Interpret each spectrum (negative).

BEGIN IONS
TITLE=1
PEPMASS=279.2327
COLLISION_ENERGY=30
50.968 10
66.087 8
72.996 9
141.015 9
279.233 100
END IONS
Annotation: Best ion formula, uncertain: C18H31O2-. Another ion of the same compound would help confirm this. tR 108 s.

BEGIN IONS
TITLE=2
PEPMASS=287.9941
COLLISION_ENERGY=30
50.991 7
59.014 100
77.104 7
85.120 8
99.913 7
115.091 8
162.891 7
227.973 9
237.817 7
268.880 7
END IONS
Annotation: Candidate ion formulas, none certain: C6H11NO8PS-, score 0.26. tR 105 s.

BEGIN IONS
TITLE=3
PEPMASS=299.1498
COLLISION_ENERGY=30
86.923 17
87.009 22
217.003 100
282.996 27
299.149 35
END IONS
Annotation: Best ion formula, uncertain: C15H23O6-. Another ion of the same compound would help confirm this. The spectrum may be mixed. tR 107 s.

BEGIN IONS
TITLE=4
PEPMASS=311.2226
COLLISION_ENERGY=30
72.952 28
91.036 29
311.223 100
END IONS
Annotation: Best ion formula, uncertain: C18H31O4-. This scan alone may not settle the call. The spectrum may be mixed. tR 109 s.

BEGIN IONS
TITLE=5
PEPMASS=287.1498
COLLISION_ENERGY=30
59.014 100 C2H3O2-
87.009 24 C3H3O3-
199.862 12
201.982 11
259.912 12
END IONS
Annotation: Likely formula C14H24O6 ([M-H]-, ion C14H23O6-). The spectrum may be mixed. tR 106 s.

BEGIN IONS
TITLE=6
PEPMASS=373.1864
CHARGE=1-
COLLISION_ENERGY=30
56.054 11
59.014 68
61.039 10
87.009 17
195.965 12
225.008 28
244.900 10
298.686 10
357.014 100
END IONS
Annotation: Best ion formula, uncertain: C18H29O8-. This scan alone may not settle the call. Much of the strong signal is not assigned to this ion. The spectrum may be mixed. tR 105 s.

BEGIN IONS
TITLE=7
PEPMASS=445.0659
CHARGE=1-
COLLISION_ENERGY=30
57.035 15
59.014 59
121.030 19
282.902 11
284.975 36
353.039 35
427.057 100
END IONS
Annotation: Likely metal adduct ion. The spectrum may be mixed. tR 109 s.

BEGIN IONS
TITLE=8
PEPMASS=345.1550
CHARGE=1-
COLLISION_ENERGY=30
59.014 100 C2H3O2-
80.980 20
87.009 35 C3H3O3-
159.921 18
297.167 21
322.374 17
345.158 36 precursor
END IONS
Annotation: Best ion formula, uncertain: C16H25O8-. tR 109 s.

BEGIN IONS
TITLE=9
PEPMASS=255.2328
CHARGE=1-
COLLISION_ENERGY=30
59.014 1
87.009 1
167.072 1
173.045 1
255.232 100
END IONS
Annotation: Best ion formula, uncertain: C16H31O2-. This scan alone may not settle the call. tR 107 s.

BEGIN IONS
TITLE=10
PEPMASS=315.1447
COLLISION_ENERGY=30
59.014 100 C2H3O2-
60.017 6
87.009 12 C3H3O3-
246.231 6
END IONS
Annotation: Best ion formula, uncertain: C15H23O7-. The spectrum may be mixed. tR 108 s.

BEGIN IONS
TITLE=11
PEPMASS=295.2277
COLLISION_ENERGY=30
87.009 25 C3H3O3-
213.962 21
218.071 23
277.217 34 C18H29O2-
295.228 100 precursor
END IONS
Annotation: Likely formula C18H32O3 ([M-H]-, ion C18H31O3-). The spectrum may be mixed. tR 106 s.

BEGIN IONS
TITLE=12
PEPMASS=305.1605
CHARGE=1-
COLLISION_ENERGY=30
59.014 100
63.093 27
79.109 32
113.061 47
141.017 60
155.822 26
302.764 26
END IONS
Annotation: Best ion formula, uncertain: C14H25O7-. This scan alone may not settle the call. The spectrum may be mixed. tR 107 s.

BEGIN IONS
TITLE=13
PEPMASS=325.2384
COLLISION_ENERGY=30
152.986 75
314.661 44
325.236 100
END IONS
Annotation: Best ion formula, uncertain: C19H33O4-. This scan alone may not settle the call. The spectrum may be mixed. tR 106 s.

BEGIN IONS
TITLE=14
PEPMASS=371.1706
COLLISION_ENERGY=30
59.014 100 C2H3O2-
76.075 34
87.009 44 C3H3O3-
130.866 31
143.072 36
155.145 37 C10H19O-
END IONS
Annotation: The ion is C18H27O8-. This scan alone may not settle the call. The spectrum may be mixed. tR 106 s.

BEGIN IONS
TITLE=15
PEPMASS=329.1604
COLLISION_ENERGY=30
57.035 27 C3H5O-
58.991 27
59.014 100 C2H3O2-
87.009 56 C3H3O3-
88.961 31
143.071 57 C7H11O3-
329.161 94 precursor
END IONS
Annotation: The ion is C16H25O7-. This scan alone may not settle the call. The spectrum may be mixed. tR 109 s.

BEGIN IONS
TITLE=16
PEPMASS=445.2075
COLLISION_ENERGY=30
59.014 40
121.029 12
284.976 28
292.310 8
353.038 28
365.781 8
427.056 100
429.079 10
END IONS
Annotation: Likely metal adduct ion. The spectrum may be mixed. tR 106 s.

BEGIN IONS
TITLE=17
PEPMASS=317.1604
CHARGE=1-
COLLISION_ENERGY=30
59.014 100 C2H3O2-
87.009 34 C3H3O3-
95.050 20 C6H7O-
99.045 56 C5H7O2-
113.061 22 C6H9O2-
204.110 14
234.978 14
235.974 29
257.142 15
317.161 30 precursor
END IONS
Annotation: Best ion formula, uncertain: C15H25O7-. The spectrum may be mixed. tR 108 s.

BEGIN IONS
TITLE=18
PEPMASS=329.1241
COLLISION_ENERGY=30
59.014 100 C2H3O2-
65.074 23
69.034 24 C4H5O-
87.009 47 C3H3O3-
143.071 49 C7H11O3-
END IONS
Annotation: Best ion formula, uncertain: C15H21O8-. The spectrum may be mixed. tR 105 s.

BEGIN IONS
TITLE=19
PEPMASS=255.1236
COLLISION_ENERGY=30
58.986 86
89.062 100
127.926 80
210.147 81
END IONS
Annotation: Best ion formula, uncertain: C13H19O5-. This scan alone may not settle the call. The spectrum may be mixed. tR 109 s.

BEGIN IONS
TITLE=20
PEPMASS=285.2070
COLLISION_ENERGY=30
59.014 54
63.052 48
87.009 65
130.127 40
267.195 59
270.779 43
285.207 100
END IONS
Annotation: The ion is C16H29O4-. This scan alone may not settle the call. The spectrum may be mixed. tR 107 s.

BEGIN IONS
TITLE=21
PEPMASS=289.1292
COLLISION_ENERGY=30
59.014 100 C2H3O2-
113.061 24 C6H9O2-
168.099 20
289.130 43 precursor
END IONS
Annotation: Best ion formula, uncertain: C13H21O7-. tR 109 s.

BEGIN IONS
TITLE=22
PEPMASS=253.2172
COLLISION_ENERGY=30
171.140 43 C10H19O2-
209.155 38 C13H21O2-
253.216 100 precursor
END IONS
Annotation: Likely formula C16H30O2 ([M-H]-, ion C16H29O2-). This scan alone may not settle the call. The spectrum may be mixed. tR 107 s.

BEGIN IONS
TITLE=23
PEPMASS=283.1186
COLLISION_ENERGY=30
57.034 70 C3H5O-
83.050 62 C5H7O-
99.045 100 C5H7O2-
146.037 50 C9H6O2-•
159.797 49
164.117 51
END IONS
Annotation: The ion is C14H19O6-. This scan alone may not settle the call. The spectrum may be mixed. tR 105 s.

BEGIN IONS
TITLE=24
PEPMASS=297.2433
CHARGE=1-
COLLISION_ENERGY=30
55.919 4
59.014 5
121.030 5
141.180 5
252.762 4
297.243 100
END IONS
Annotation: Best ion formula, uncertain: C18H33O3-. tR 108 s.

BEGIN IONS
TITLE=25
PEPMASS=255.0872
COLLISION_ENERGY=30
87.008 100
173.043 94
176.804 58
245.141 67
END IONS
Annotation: Best ion formula, uncertain: C12H15O6-. The spectrum may be mixed. tR 104 s.

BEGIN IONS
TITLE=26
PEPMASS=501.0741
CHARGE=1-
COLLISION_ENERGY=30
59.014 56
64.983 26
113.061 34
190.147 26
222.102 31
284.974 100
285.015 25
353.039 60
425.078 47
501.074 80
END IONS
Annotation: No annotation. The spectrum may be mixed. tR 106 s.

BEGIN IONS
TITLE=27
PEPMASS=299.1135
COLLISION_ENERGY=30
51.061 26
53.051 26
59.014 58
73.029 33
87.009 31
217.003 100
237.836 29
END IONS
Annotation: The ion is C14H19O7-. Another ion of the same compound would help confirm this. The spectrum may be mixed. tR 106 s.

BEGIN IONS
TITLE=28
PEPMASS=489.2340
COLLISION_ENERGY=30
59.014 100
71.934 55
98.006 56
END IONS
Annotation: Best ion formula, uncertain: C23H37O11-. Another ion of the same compound would help confirm this. The spectrum may be mixed. tR 105 s.

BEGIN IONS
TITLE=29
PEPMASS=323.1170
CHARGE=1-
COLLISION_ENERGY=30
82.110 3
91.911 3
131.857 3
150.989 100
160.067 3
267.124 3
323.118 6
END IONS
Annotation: Candidate ion formulas, none certain: C13H23O7S-, score 0.40. tR 108 s.

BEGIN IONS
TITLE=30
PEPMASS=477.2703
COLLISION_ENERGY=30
59.014 100 C2H3O2-
87.009 34 C3H3O3-
170.060 28
279.886 32
END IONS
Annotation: Best ion formula, uncertain: C23H41O10-. Another ion of the same compound would help confirm this. The spectrum may be mixed. tR 108 s.

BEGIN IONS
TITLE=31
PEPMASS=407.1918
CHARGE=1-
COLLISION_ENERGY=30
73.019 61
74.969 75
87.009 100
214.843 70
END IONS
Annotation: Best ion formula, uncertain: C18H31O10-. Much of the strong signal is not assigned to this ion. tR 106 s.

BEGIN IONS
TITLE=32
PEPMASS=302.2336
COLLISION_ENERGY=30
59.014 100 C2H3O2-
81.987 4
100.099 3
216.751 4
224.031 3
285.766 4
END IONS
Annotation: Best ion formula, uncertain: C16H32NO4-. tR 107 s.

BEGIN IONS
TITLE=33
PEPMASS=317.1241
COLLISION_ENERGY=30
57.035 24 C3H5O-
59.014 100 C2H3O2-
61.988 13
87.009 23 C3H3O3-
99.045 60 C5H7O2-
113.061 21 C6H9O2-
143.072 17 C7H11O3-
234.976 20
235.974 15
317.122 14 precursor
END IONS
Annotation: The ion is C14H21O8-. This scan alone may not settle the call. The spectrum may be mixed. tR 106 s.

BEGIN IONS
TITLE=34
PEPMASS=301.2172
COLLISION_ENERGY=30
59.014 100 C2H3O2-
75.981 12
87.009 20
185.109 13
END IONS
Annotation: Likely formula C20H30O2 ([M-H]-, ion C20H29O2-). This scan alone may not settle the call. The spectrum may be mixed. tR 104 s.

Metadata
MS platform: Thermo Orbitrap ID-X Tribrid
Method: negative mode lipidomics, C18
Run type: pooled QC
This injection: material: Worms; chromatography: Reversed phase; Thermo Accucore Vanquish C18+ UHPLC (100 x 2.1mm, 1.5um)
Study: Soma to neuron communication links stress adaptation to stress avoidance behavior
